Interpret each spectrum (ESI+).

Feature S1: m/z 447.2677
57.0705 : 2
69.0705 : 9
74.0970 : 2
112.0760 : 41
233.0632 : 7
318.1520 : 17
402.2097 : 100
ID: Neutral losses: C2H7N to 402.2097. Low-mass fragments fit 112.0760 C6H10NO+, 69.0705 C5H9+. Elutes at 612 s.

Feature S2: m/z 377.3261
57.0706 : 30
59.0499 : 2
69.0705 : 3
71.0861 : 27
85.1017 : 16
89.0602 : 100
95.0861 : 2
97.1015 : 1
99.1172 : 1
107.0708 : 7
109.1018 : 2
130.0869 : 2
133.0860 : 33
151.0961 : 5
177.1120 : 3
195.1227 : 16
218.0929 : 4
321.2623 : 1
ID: Tentatively 2-[2-[2-(2-tridecoxyethoxy)ethoxy]ethoxy]ethanol, CCCCCCCCCCCCCOCCOCCOCCOCCO or a related isomer (C21H44O5, [M+H]+). Class: Organooxygen compounds. Estimated probability 0.58. Elutes at 643 s.
Peak formulas, by exact mass: m/z 57.0706 C4H9+; m/z 71.0861 C5H11+; m/z 85.1017 C6H13+; m/z 107.0708 C4H11O3+; m/z 151.0961 C6H15O4+; m/z 195.1227 C8H19O5+
Candidates for C21H44O5 [M+H]+, with the chance of each: 2-[2-[2-(2-tridecoxyethoxy)ethoxy]ethoxy]ethanol, CCCCCCCCCCCCCOCCOCCOCCOCCO, p=0.58; other, p=0.42

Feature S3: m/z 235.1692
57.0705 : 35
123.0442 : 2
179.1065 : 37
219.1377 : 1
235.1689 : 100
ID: [M+H]+ of C15H22O2, probably 3,5-Ditert-butyl-4-hydroxybenzaldehyde, CC(C)(C)c1cc(C=O)cc(C(C)(C)C)c1O. Estimated probability 0.88. Elutes at 598 s.
Peak formulas, by exact mass: m/z 57.0705 C4H9+; m/z 123.0442 C7H7O2+; m/z 179.1065 C11H15O2+ (C4H8 lost); m/z 235.1689 C15H23O2+ (precursor)
Candidates for C15H22O2 [M+H]+, with the chance of each: 3,5-Ditert-butyl-4-hydroxybenzaldehyde, CC(C)(C)c1cc(C=O)cc(C(C)(C)C)c1O, p=0.88; 3,5-Di-tert-butylsalicylaldehyde, CC(C)(C)c1cc(C=O)c(O)c(C(C)(C)C)c1, p=0.06; other, p=0.06

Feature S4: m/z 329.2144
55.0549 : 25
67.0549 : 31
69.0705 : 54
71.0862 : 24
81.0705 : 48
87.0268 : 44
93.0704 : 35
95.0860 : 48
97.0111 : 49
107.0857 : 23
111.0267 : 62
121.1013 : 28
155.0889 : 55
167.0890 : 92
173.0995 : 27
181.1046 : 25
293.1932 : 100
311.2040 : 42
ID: Tentative composition C18H33O3S+. Estimated probability 0.64. Elutes at 600 s.
Peak formulas, by exact mass: m/z 55.0549 C4H7+; m/z 67.0549 C5H7+; m/z 69.0705 C5H9+; m/z 71.0862 C5H11+; m/z 81.0705 C6H9+; m/z 87.0268 C4H7S+; m/z 93.0704 C7H9+; m/z 95.0860 C7H11+; m/z 97.0111 C5H5S+; m/z 107.0857 C8H11+; m/z 111.0267 C6H7S+; m/z 121.1013 C9H13+; m/z 155.0889 C9H15S+; m/z 167.0890 C10H15S+; m/z 173.0995 C9H17OS+; m/z 181.1046 C11H17S+; m/z 293.1932 C18H29OS+ (2 H2O lost); m/z 311.2040 C18H31O2S+ (H2O lost)

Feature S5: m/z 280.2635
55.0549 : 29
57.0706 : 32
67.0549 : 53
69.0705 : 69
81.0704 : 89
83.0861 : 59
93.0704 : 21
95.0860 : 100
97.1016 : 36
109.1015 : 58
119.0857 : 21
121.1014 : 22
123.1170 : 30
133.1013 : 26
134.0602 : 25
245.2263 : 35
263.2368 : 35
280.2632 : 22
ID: Ion formula C18H34NO+; adduct and structure open. Class: Fatty Acyls. Estimated probability 1.00. Elutes at 589 s.
Peak formulas, by exact mass: m/z 55.0549 C4H7+; m/z 57.0706 C4H9+; m/z 67.0549 C5H7+; m/z 69.0705 C5H9+; m/z 81.0704 C6H9+; m/z 83.0861 C6H11+; m/z 93.0704 C7H9+; m/z 95.0860 C7H11+; m/z 97.1016 C7H13+; m/z 109.1015 C8H13+; m/z 119.0857 C9H11+; m/z 121.1014 C9H13+; m/z 123.1170 C9H15+; m/z 133.1013 C10H13+; m/z 245.2263 C18H29+ (H2O + NH3 lost); m/z 263.2368 C18H31O+ (NH3 lost); m/z 280.2632 C18H34NO+ (precursor)

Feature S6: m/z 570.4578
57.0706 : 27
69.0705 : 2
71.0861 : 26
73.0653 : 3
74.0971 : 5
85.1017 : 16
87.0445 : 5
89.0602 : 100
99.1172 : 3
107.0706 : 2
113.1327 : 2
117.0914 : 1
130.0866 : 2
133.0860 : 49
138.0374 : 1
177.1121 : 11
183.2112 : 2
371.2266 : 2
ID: Tentatively CCCCCCCCCCCCCOCCOCCOCCOCCOCCOCCOCCOCCO or a related isomer (C29H60O9, [M+NH4]+). Class: Organooxygen compounds. Estimated probability 0.52. Elutes at 634 s.
Peak formulas, by exact mass: m/z 57.0706 C4H9+; m/z 71.0861 C5H11+; m/z 85.1017 C6H13+; m/z 87.0445 C4H7O2+; m/z 89.0602 C4H9O2+; m/z 133.0860 C6H13O3+; m/z 177.1121 C8H17O4+
Candidates for C29H60O9 [M+NH4]+, with the chance of each: CCCCCCCCCCCCCOCCOCCOCCOCCOCCOCCOCCOCCO, p=0.41; CC(C)CCCCCCCCCCOCCOCCOCCOCCOCCOCCOCCOCCO, p=0.10; other, p=0.49

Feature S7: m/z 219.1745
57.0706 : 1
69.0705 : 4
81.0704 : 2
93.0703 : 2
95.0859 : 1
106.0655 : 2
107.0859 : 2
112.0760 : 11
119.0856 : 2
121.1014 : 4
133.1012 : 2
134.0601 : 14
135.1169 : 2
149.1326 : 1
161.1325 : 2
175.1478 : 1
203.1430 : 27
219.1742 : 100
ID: Tentative composition C15H23O+. Estimated probability 0.85. Elutes at 617 s.
Peak formulas, by exact mass: m/z 57.0706 C4H9+; m/z 69.0705 C5H9+; m/z 81.0704 C6H9+; m/z 93.0703 C7H9+; m/z 95.0859 C7H11+; m/z 107.0859 C8H11+; m/z 119.0856 C9H11+; m/z 121.1014 C9H13+ (C6H10O lost); m/z 133.1012 C10H13+ (C5H10O lost); m/z 135.1169 C10H15+ (C5H8O lost); m/z 149.1326 C11H17+ (C4H6O lost); m/z 161.1325 C12H17+ (C3H6O lost); m/z 175.1478 C13H19+ (C2H4O lost); m/z 203.1430 C14H19O+ (CH4 lost); m/z 219.1742 C15H23O+ (precursor)

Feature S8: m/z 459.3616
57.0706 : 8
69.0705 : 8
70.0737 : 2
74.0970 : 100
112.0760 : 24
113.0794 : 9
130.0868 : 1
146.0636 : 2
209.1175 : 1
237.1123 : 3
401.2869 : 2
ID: Formula candidates: C25H51N2O3S+ 0.34. Low-mass fragments fit 112.0760 C6H10NO+, 74.0970 C4H12N+, 69.0705 C5H9+. Elutes at 595 s.

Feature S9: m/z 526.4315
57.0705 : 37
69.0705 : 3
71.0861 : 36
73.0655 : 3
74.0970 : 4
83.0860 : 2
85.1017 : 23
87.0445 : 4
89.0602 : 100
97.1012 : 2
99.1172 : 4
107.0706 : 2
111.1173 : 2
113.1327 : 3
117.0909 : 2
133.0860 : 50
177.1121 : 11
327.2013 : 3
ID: Tentatively CCCCCCCCCCCCCOCCOCCOCCOCCOCCOCCOCCO or a related isomer (C27H56O8, [M+NH4]+). Class: Organooxygen compounds. Estimated probability 0.69. Elutes at 630 s.
Peak formulas, by exact mass: m/z 57.0705 C4H9+; m/z 71.0861 C5H11+; m/z 85.1017 C6H13+
Candidates for C27H56O8 [M+NH4]+, with the chance of each: CCCCCCCCCCCCCOCCOCCOCCOCCOCCOCCOCCO, p=0.69; CC(C)CCCCCCCCCCOCCOCCOCCOCCOCCOCCOCCO, p=0.04; other, p=0.27

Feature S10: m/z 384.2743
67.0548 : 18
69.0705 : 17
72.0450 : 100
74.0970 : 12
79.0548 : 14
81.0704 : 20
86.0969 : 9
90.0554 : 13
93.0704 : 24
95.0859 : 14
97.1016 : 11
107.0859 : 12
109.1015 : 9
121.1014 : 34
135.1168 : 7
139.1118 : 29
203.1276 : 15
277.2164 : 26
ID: Ion C21H38NO5+, likely [M+H]+ of C21H37NO5; structure open. Estimated probability 0.73. Elutes at 605 s.
Peak formulas, by exact mass: m/z 67.0548 C5H7+; m/z 69.0705 C5H9+; m/z 72.0450 C3H6NO+; m/z 74.0970 C4H12N+; m/z 79.0548 C6H7+; m/z 81.0704 C6H9+; m/z 86.0969 C5H12N+; m/z 90.0554 C3H8NO2+; m/z 93.0704 C7H9+; m/z 95.0859 C7H11+; m/z 97.1016 C7H13+; m/z 107.0859 C8H11+; m/z 109.1015 C8H13+; m/z 121.1014 C9H13+; m/z 135.1168 C10H15+; m/z 139.1118 C9H15O+; m/z 203.1276 C10H19O4+; m/z 277.2164 C18H29O2+

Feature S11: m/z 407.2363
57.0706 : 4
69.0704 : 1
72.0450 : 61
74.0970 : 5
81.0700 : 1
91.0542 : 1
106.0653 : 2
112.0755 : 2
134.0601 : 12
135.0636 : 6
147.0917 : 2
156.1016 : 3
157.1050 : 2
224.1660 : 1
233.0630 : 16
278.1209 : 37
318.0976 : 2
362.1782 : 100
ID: Neutral losses: C2H7N to 362.1782. Low-mass fragments fit 134.0601 C8H8NO+, 72.0450 C3H6NO+. Elutes at 584 s.

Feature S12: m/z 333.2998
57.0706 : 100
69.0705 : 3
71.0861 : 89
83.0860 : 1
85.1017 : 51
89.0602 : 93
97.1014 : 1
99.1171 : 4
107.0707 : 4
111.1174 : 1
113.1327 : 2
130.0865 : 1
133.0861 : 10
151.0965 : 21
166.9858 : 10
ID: Tentatively 2-[2-(2-tridecoxyethoxy)ethoxy]ethanol, CCCCCCCCCCCCCOCCOCCOCCO or a related isomer (C19H40O4, [M+H]+). Class: Organooxygen compounds. Estimated probability 0.64. Elutes at 631 s.
Peak formulas, by exact mass: m/z 57.0706 C4H9+; m/z 71.0861 C5H11+; m/z 85.1017 C6H13+; m/z 151.0965 C6H15O4+
Candidates for C19H40O4 [M+H]+, with the chance of each: 2-[2-(2-tridecoxyethoxy)ethoxy]ethanol, CCCCCCCCCCCCCOCCOCCOCCO, p=0.64; 2-[2-[2-(11-methyldodecoxy)ethoxy]ethoxy]ethanol, CC(C)CCCCCCCCCCOCCOCCOCCO, p=0.04; other, p=0.32

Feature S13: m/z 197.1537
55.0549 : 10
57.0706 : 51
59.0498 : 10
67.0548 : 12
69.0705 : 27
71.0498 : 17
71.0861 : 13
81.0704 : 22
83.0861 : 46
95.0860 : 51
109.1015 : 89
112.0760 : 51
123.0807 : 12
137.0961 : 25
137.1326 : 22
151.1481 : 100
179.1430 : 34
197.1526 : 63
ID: Neutral losses: H2O to 179.1430, CH2O2 to 151.1481, C2H4O2 to 137.1326. Low-mass fragments fit 151.1481 C11H19+, 137.1326 C10H17+, 137.0961 C9H13O+, 123.0807 C8H11O+, 109.1015 C8H13+, 95.0860 C7H11+, 83.0861 C6H11+, 81.0704 C6H9+, 71.0861 C5H11+, 71.0498 C4H7O+, 69.0705 C5H9+, 67.0548 C5H7+. Elutes at 579 s.

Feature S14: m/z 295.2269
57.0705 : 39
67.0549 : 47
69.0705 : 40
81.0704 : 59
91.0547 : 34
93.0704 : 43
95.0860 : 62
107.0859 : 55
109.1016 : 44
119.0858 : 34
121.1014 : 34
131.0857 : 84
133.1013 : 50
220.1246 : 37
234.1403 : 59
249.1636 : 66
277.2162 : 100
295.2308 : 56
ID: Neutral losses: H2O to 277.2162. Low-mass fragments fit 133.1013 C10H13+, 121.1014 C9H13+, 119.0858 C9H11+, 109.1016 C8H13+, 107.0859 C8H11+, 95.0860 C7H11+, 93.0704 C7H9+, 91.0547 C7H7+, 81.0704 C6H9+, 69.0705 C5H9+, 67.0549 C5H7+. Commonly read as 91.0547 (benzyl or tropylium), though other structures fit. Elutes at 591 s.

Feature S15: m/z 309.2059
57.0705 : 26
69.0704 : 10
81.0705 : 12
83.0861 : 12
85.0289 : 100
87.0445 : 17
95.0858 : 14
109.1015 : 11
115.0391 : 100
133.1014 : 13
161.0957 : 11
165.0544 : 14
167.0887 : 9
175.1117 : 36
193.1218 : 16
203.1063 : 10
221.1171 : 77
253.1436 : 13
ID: Ion C18H29O4+, likely [M+H]+ of C18H28O4; structure open. Estimated probability 0.81. Elutes at 599 s.
Peak formulas, by exact mass: m/z 57.0705 C4H9+; m/z 69.0704 C5H9+; m/z 81.0705 C6H9+; m/z 83.0861 C6H11+; m/z 85.0289 C4H5O2+; m/z 87.0445 C4H7O2+; m/z 95.0858 C7H11+; m/z 109.1015 C8H13+; m/z 115.0391 C5H7O3+; m/z 133.1014 C10H13+; m/z 161.0957 C11H13O+; m/z 165.0544 C9H9O3+; m/z 175.1117 C12H15O+; m/z 221.1171 C13H17O3+ (C5H12O lost); m/z 253.1436 C14H21O4+ (C4H8 lost)

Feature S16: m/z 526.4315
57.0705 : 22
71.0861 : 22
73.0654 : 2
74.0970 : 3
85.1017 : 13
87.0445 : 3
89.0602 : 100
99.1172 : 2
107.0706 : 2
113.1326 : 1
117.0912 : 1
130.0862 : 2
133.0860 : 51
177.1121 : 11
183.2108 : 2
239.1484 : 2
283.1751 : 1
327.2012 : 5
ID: Tentatively CCCCCCCCCCCCCOCCOCCOCCOCCOCCOCCOCCO or a related isomer (C27H56O8, [M+NH4]+). Class: Organooxygen compounds. Estimated probability 0.70. Elutes at 636 s.
Peak formulas, by exact mass: m/z 57.0705 C4H9+; m/z 71.0861 C5H11+; m/z 85.1017 C6H13+
Candidates for C27H56O8 [M+NH4]+, with the chance of each: CCCCCCCCCCCCCOCCOCCOCCOCCOCCOCCOCCO, p=0.70; CC(C)CCCCCCCCCCOCCOCCOCCOCCOCCOCCOCCO, p=0.04; other, p=0.26

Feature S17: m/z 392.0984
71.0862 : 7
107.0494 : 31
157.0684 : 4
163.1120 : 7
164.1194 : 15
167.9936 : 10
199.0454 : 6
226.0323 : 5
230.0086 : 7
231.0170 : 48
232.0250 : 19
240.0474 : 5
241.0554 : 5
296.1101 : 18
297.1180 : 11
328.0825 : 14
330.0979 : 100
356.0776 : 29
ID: Formula candidates: C18H18NO9+ 0.33; C13H23NNaO9S+ 0.16. Neutral losses: 2 H2O to 356.0776, CH2O2 + H2O to 328.0825. Low-mass fragments fit 163.1120 C11H15O+, 107.0494 C7H7O+, 71.0862 C5H11+. Elutes at 591 s.

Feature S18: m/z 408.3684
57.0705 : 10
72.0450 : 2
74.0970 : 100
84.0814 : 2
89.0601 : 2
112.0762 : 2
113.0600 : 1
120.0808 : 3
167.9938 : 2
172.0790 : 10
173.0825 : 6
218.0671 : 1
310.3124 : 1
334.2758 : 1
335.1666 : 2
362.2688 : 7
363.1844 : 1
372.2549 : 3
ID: Tentative composition C22H50NO5+. The call may need more than this one scan. Estimated probability 0.76. Elutes at 587 s.
Peak formulas, by exact mass: m/z 57.0705 C4H9+

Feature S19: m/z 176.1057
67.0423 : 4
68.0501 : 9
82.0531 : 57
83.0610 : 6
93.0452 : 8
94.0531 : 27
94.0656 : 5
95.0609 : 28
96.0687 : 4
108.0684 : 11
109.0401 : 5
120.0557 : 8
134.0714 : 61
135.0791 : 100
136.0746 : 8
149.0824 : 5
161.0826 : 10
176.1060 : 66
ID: Low-mass fragments fit 161.0826 C8H9N4+, 134.0714 C7H8N3+, 120.0557 C6H6N3+, 68.0501 C4H6N+. Elutes at 670 s.

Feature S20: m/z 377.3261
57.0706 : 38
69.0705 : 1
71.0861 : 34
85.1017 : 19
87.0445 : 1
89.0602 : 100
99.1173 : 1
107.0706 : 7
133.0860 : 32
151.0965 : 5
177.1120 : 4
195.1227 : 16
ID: Tentatively 2-[2-[2-(2-tridecoxyethoxy)ethoxy]ethoxy]ethanol, CCCCCCCCCCCCCOCCOCCOCCOCCO or a related isomer (C21H44O5, [M+H]+). Class: Organooxygen compounds. Estimated probability 0.58. Elutes at 638 s.
Peak formulas, by exact mass: m/z 57.0706 C4H9+; m/z 71.0861 C5H11+; m/z 85.1017 C6H13+; m/z 107.0706 C4H11O3+; m/z 151.0965 C6H15O4+; m/z 195.1227 C8H19O5+
Candidates for C21H44O5 [M+H]+, with the chance of each: 2-[2-[2-(2-tridecoxyethoxy)ethoxy]ethoxy]ethanol, CCCCCCCCCCCCCOCCOCCOCCOCCO, p=0.58; other, p=0.42

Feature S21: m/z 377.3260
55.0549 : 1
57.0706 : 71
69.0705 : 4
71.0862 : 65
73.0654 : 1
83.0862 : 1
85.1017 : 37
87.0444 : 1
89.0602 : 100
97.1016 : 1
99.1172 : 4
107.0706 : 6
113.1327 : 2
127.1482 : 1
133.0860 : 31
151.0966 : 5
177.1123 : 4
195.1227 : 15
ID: Tentatively 2-[2-[2-(2-tridecoxyethoxy)ethoxy]ethoxy]ethanol, CCCCCCCCCCCCCOCCOCCOCCOCCO or a related isomer (C21H44O5, [M+H]+). Class: Organooxygen compounds. Estimated probability 0.58. Elutes at 632 s.
Peak formulas, by exact mass: m/z 57.0706 C4H9+; m/z 71.0862 C5H11+; m/z 85.1017 C6H13+; m/z 107.0706 C4H11O3+; m/z 151.0966 C6H15O4+; m/z 195.1227 C8H19O5+
Candidates for C21H44O5 [M+H]+, with the chance of each: 2-[2-[2-(2-tridecoxyethoxy)ethoxy]ethoxy]ethanol, CCCCCCCCCCCCCOCCOCCOCCOCCO, p=0.58; other, p=0.42

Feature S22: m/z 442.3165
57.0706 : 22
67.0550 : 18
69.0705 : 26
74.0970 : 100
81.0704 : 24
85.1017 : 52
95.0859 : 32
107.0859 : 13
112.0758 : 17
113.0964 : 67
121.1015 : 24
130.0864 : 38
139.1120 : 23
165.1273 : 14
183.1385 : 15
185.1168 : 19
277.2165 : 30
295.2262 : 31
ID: Tentative composition C24H44NO6+. Estimated probability 0.84. Elutes at 580 s.
Peak formulas, by exact mass: m/z 57.0706 C4H9+; m/z 67.0550 C5H7+; m/z 69.0705 C5H9+; m/z 74.0970 C4H12N+; m/z 81.0704 C6H9+; m/z 85.1017 C6H13+; m/z 95.0859 C7H11+; m/z 107.0859 C8H11+; m/z 112.0758 C6H10NO+; m/z 113.0964 C7H13O+; m/z 121.1015 C9H13+; m/z 130.0864 C6H12NO2+; m/z 139.1120 C9H15O+; m/z 165.1273 C11H17O+; m/z 183.1385 C11H19O2+; m/z 185.1168 C10H17O3+; m/z 277.2165 C18H29O2+

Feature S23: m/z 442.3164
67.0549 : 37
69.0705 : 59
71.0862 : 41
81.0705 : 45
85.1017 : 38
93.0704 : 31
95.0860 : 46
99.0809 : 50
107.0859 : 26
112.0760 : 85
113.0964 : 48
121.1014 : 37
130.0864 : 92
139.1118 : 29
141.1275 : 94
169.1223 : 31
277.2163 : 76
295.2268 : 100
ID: Tentative composition C24H44NO6+. Estimated probability 0.84. Elutes at 586 s.
Peak formulas, by exact mass: m/z 67.0549 C5H7+; m/z 69.0705 C5H9+; m/z 71.0862 C5H11+; m/z 81.0705 C6H9+; m/z 85.1017 C6H13+; m/z 93.0704 C7H9+; m/z 95.0860 C7H11+; m/z 99.0809 C6H11O+; m/z 107.0859 C8H11+; m/z 112.0760 C6H10NO+; m/z 113.0964 C7H13O+; m/z 121.1014 C9H13+; m/z 130.0864 C6H12NO2+; m/z 139.1118 C9H15O+; m/z 141.1275 C9H17O+; m/z 169.1223 C10H17O2+; m/z 277.2163 C18H29O2+; m/z 295.2268 C18H31O3+

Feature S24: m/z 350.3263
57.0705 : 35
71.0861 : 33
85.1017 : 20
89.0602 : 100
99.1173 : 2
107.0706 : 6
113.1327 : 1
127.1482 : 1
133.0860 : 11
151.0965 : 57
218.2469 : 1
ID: Tentatively 2-[2-(2-tridecoxyethoxy)ethoxy]ethanol, CCCCCCCCCCCCCOCCOCCOCCO or a related isomer (C19H40O4, [M+NH4]+). Class: Organooxygen compounds. Estimated probability 0.58. Elutes at 638 s.
Peak formulas, by exact mass: m/z 57.0705 C4H9+; m/z 71.0861 C5H11+; m/z 85.1017 C6H13+; m/z 107.0706 C4H11O3+; m/z 151.0965 C6H15O4+
Candidates for C19H40O4 [M+NH4]+, with the chance of each: 2-[2-(2-tridecoxyethoxy)ethoxy]ethanol, CCCCCCCCCCCCCOCCOCCOCCO, p=0.58; 2-[2-[2-(11-methyldodecoxy)ethoxy]ethoxy]ethanol, CC(C)CCCCCCCCCCOCCOCCOCCO, p=0.07; other, p=0.35

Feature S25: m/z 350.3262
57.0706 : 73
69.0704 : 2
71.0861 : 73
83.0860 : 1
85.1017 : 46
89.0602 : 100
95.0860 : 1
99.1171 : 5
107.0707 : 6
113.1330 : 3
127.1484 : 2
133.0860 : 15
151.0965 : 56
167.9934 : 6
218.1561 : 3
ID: Tentatively 2-[2-(2-tridecoxyethoxy)ethoxy]ethanol, CCCCCCCCCCCCCOCCOCCOCCO or a related isomer (C19H40O4, [M+NH4]+). Class: Organooxygen compounds. Estimated probability 0.58. Elutes at 633 s.
Peak formulas, by exact mass: m/z 57.0706 C4H9+; m/z 71.0861 C5H11+; m/z 85.1017 C6H13+; m/z 99.1171 C7H15+; m/z 107.0707 C4H11O3+; m/z 151.0965 C6H15O4+
Candidates for C19H40O4 [M+NH4]+, with the chance of each: 2-[2-(2-tridecoxyethoxy)ethoxy]ethanol, CCCCCCCCCCCCCOCCOCCOCCO, p=0.58; 2-[2-[2-(11-methyldodecoxy)ethoxy]ethoxy]ethanol, CC(C)CCCCCCCCCCOCCOCCOCCO, p=0.07; other, p=0.35

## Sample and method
MS platform: Q Exactive HF
Preparation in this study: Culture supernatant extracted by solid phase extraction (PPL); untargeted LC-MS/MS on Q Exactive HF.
Run details: material: culture supernatant; extract: solid phase extraction (PPL)
Data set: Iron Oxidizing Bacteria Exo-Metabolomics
Tags: Non-targeted Metabolomics, Iron Oxidizing Bacteria, Exo-Metabolome
